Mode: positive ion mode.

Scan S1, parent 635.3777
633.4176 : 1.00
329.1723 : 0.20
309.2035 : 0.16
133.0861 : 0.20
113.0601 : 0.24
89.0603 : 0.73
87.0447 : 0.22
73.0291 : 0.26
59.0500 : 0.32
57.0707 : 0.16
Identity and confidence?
Low-mass fragments fit 133.0861 C6H13O3+, 113.0601 C6H9O2+, 89.0603 C4H9O2+, 87.0447 C4H7O2+, 73.0291 C3H5O2+, 59.0500 C3H7O+, 57.0707 C4H9+. RT 26.2 min.

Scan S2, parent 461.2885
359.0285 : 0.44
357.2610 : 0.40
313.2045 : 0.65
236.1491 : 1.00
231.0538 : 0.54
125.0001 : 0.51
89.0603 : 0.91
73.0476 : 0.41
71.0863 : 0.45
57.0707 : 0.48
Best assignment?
Low-mass fragments fit 89.0603 C4H9O2+, 71.0863 C5H11+. RT 25.9 min.

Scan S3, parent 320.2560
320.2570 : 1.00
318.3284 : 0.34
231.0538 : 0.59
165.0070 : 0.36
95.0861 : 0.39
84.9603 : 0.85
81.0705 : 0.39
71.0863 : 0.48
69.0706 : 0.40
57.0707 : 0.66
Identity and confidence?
Low-mass fragments fit 95.0861 C7H11+, 81.0705 C6H9+, 71.0863 C5H11+, 69.0706 C5H9+, 57.0707 C4H9+. RT 26.1 min.

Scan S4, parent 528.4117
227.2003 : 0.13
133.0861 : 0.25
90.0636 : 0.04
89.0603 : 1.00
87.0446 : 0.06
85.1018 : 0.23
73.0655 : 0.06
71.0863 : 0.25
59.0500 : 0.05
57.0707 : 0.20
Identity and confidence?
Low-mass fragments fit 133.0861 C6H13O3+, 89.0603 C4H9O2+, 87.0446 C4H7O2+, 85.1018 C6H13+, 73.0655 C4H9O+, 71.0863 C5H11+, 59.0500 C3H7O+, 57.0707 C4H9+. RT 26.2 min.

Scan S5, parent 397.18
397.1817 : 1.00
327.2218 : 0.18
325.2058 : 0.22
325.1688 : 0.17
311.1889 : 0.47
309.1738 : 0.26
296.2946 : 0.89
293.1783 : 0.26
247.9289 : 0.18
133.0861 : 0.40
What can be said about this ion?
Unknown. RT 26.3 min.

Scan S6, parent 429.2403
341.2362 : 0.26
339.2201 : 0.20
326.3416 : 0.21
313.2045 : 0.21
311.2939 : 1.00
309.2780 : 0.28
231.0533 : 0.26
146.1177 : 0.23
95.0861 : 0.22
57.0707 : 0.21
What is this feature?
Low-mass fragments fit 95.0861 C7H11+. RT 26.1 min.

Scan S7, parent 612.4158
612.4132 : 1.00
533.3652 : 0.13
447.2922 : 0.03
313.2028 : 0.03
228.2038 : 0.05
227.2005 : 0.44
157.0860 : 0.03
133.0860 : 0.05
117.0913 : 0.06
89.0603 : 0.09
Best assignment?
Low-mass fragments fit 117.0913 C6H13O2+, 89.0603 C4H9O2+. RT 26.1 min.

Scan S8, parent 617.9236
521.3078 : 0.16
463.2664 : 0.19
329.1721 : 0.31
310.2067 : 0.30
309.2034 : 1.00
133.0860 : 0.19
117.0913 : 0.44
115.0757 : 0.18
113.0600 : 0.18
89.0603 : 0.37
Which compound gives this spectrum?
Low-mass fragments fit 117.0913 C6H13O2+, 115.0757 C6H11O2+, 113.0600 C6H9O2+, 89.0603 C4H9O2+. RT 26.3 min.

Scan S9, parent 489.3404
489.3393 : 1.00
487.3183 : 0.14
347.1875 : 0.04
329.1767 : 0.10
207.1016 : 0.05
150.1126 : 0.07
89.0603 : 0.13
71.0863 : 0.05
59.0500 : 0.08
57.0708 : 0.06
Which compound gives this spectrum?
Low-mass fragments fit 150.1126 C6H16NO3+, 89.0603 C4H9O2+, 71.0863 C5H11+, 59.0500 C3H7O+. RT 26.2 min.

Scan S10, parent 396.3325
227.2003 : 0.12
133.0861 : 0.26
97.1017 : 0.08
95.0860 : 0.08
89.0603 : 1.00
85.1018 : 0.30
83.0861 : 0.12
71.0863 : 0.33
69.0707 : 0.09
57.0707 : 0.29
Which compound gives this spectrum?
Low-mass fragments fit 97.1017 C7H13+, 95.0860 C7H11+, 89.0603 C4H9O2+, 85.1018 C6H13+, 83.0861 C6H11+, 71.0863 C5H11+, 69.0707 C5H9+, 57.0707 C4H9+. RT 26.3 min.

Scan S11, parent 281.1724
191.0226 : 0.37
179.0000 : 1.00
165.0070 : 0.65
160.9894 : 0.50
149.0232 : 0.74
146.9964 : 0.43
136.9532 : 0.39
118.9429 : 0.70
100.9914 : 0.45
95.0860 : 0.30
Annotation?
Low-mass fragments fit 95.0860 C7H11+. RT 26.2 min.

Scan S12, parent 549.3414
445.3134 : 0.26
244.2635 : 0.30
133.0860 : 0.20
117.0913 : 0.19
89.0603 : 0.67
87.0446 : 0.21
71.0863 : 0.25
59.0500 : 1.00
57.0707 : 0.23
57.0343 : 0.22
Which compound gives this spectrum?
Low-mass fragments fit 117.0913 C6H13O2+, 89.0603 C4H9O2+, 87.0446 C4H7O2+, 71.0863 C5H11+, 59.0500 C3H7O+, 57.0343 C3H5O+. RT 26.0 min.

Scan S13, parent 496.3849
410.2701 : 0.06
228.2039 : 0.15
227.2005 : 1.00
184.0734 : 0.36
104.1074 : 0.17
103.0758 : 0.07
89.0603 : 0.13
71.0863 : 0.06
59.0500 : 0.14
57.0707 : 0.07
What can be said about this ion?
Low-mass fragments fit 104.1074 C5H14NO+, 103.0758 C5H11O2+, 89.0603 C4H9O2+, 71.0863 C5H11+, 59.0500 C3H7O+. RT 26.1 min.

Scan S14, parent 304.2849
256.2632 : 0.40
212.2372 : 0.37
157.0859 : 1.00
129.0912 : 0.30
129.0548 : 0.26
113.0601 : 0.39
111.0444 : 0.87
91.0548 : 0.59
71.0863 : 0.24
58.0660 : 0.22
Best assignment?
Low-mass fragments fit 91.0548 C7H7+, 71.0863 C5H11+, 58.0660 C3H8N+. RT 26.2 min.

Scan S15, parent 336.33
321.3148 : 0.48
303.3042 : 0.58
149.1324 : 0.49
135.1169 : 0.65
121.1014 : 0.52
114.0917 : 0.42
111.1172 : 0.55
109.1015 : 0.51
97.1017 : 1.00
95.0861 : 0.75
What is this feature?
Low-mass fragments fit 135.1169 C10H15+, 121.1014 C9H13+, 114.0917 C6H12NO+, 111.1172 C8H15+, 109.1015 C8H13+, 97.1017 C7H13+, 95.0861 C7H11+. RT 26.3 min.

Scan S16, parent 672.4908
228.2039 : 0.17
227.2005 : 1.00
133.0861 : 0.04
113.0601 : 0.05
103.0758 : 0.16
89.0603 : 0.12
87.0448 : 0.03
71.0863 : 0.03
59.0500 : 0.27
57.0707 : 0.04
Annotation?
Low-mass fragments fit 103.0758 C5H11O2+, 89.0603 C4H9O2+, 59.0500 C3H7O+. RT 26.3 min.

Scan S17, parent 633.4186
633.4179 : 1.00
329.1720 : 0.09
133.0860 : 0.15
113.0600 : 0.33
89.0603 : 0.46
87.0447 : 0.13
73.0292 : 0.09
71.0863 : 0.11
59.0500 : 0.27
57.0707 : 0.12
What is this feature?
Low-mass fragments fit 113.0600 C6H9O2+, 89.0603 C4H9O2+, 87.0447 C4H7O2+, 73.0292 C3H5O2+, 71.0863 C5H11+, 59.0500 C3H7O+. RT 26.3 min.

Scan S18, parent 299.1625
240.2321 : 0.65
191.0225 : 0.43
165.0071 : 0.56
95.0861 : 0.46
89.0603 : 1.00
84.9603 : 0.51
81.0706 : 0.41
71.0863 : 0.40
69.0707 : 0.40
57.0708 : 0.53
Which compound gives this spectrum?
Low-mass fragments fit 95.0861 C7H11+, 89.0603 C4H9O2+, 81.0706 C6H9+, 71.0863 C5H11+, 69.0707 C5H9+. RT 25.9 min.

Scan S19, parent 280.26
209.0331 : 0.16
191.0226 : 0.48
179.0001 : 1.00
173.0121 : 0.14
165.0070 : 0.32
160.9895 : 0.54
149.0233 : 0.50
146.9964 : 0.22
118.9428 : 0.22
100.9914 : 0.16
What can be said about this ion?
Unassigned. RT 26.1 min.

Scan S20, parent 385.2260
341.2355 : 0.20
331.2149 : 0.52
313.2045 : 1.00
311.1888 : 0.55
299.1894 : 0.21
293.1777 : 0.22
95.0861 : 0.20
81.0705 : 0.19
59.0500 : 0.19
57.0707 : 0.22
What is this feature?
Low-mass fragments fit 95.0861 C7H11+, 81.0705 C6H9+, 59.0500 C3H7O+, 57.0707 C4H9+. RT 26.1 min.

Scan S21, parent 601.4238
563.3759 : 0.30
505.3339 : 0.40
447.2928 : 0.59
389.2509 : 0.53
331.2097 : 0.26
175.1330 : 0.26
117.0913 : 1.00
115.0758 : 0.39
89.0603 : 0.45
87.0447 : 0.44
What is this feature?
Low-mass fragments fit 117.0913 C6H13O2+, 115.0758 C6H11O2+, 89.0603 C4H9O2+, 87.0447 C4H7O2+. RT 26.2 min.

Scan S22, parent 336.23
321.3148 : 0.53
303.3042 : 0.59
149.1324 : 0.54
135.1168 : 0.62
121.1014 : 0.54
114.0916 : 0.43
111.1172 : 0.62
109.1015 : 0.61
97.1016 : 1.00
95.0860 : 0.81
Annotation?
Low-mass fragments fit 135.1168 C10H15+, 121.1014 C9H13+, 114.0916 C6H12NO+, 111.1172 C8H15+, 109.1015 C8H13+, 97.1016 C7H13+, 95.0860 C7H11+. RT 26.3 min.

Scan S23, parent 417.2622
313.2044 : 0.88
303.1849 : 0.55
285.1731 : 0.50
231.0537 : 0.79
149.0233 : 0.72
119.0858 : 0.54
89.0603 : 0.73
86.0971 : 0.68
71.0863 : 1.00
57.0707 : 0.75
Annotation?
Low-mass fragments fit 119.0858 C9H11+, 89.0603 C4H9O2+, 86.0971 C5H12N+, 71.0863 C5H11+. RT 25.9 min.

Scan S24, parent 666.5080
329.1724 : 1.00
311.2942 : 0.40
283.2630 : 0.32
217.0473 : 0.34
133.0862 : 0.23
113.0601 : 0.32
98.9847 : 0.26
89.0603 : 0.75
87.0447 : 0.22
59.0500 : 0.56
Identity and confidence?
Low-mass fragments fit 133.0862 C6H13O3+, 113.0601 C6H9O2+, 89.0603 C4H9O2+, 87.0447 C4H7O2+, 59.0500 C3H7O+. RT 26.1 min.

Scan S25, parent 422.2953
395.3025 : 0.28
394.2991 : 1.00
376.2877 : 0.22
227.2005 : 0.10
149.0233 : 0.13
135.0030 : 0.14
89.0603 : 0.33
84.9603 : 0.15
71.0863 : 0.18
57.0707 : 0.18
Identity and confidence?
Low-mass fragments fit 89.0603 C4H9O2+, 71.0863 C5H11+. RT 25.9 min.

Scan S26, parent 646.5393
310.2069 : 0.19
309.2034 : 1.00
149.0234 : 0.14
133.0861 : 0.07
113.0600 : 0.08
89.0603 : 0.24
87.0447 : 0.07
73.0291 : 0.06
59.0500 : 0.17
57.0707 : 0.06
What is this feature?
Low-mass fragments fit 133.0861 C6H13O3+, 113.0600 C6H9O2+, 89.0603 C4H9O2+, 87.0447 C4H7O2+, 73.0291 C3H5O2+, 59.0500 C3H7O+. RT 26.3 min.

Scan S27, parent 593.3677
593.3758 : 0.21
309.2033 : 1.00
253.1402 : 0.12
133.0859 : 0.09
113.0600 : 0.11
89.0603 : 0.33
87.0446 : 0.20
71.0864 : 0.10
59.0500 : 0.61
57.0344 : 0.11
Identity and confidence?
Low-mass fragments fit 113.0600 C6H9O2+, 89.0603 C4H9O2+, 87.0446 C4H7O2+, 71.0864 C5H11+, 59.0500 C3H7O+. RT 26.1 min.

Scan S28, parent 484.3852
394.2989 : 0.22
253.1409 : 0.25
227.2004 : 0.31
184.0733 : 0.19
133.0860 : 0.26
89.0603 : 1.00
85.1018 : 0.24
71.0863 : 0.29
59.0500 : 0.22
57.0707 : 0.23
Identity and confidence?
Low-mass fragments fit 89.0603 C4H9O2+, 85.1018 C6H13+, 71.0863 C5H11+, 59.0500 C3H7O+, 57.0707 C4H9+. RT 26.1 min.

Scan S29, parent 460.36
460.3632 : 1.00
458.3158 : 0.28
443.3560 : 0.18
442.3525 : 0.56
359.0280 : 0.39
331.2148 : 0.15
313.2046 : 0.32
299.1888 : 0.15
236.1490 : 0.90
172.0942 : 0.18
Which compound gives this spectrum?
No annotation. RT 26.2 min.

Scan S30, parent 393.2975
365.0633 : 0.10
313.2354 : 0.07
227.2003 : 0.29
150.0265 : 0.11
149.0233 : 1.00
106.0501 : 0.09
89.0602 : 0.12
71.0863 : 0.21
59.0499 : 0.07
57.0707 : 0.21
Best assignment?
Low-mass fragments fit 106.0501 C3H8NO3+, 89.0602 C4H9O2+, 71.0863 C5H11+, 59.0499 C3H7O+, 57.0707 C4H9+. RT 26.2 min.

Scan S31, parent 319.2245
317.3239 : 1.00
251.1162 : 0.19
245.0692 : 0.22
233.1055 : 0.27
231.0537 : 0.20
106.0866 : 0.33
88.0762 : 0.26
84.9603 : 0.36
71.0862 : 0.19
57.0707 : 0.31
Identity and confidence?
Low-mass fragments fit 106.0866 C4H12NO2+, 88.0762 C4H10NO+, 71.0862 C5H11+, 57.0707 C4H9+. RT 26.0 min.

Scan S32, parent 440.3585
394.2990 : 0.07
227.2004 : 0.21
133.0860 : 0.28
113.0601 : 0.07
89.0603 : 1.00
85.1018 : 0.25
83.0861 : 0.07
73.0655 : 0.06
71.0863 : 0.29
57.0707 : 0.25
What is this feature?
Low-mass fragments fit 113.0601 C6H9O2+, 89.0603 C4H9O2+, 85.1018 C6H13+, 83.0861 C6H11+, 73.0655 C4H9O+, 71.0863 C5H11+, 57.0707 C4H9+. RT 26.2 min.

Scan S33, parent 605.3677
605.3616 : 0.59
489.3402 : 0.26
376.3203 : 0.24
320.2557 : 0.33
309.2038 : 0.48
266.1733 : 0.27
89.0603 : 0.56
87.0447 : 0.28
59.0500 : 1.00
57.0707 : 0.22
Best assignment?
Low-mass fragments fit 89.0603 C4H9O2+, 87.0447 C4H7O2+, 59.0500 C3H7O+, 57.0707 C4H9+. RT 26.0 min.

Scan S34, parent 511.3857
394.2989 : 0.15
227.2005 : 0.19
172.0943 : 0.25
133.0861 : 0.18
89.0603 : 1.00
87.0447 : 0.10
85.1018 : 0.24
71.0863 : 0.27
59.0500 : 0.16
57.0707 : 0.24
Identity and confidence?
Low-mass fragments fit 133.0861 C6H13O3+, 89.0603 C4H9O2+, 87.0447 C4H7O2+, 85.1018 C6H13+, 71.0863 C5H11+, 59.0500 C3H7O+, 57.0707 C4H9+. RT 26.1 min.

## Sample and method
Source: Theonella swinhoei
MS platform: Q Exactive
Preparation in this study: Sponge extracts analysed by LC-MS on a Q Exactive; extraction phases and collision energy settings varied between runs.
Project: Theonella swinhoei (white chemotype)
Repository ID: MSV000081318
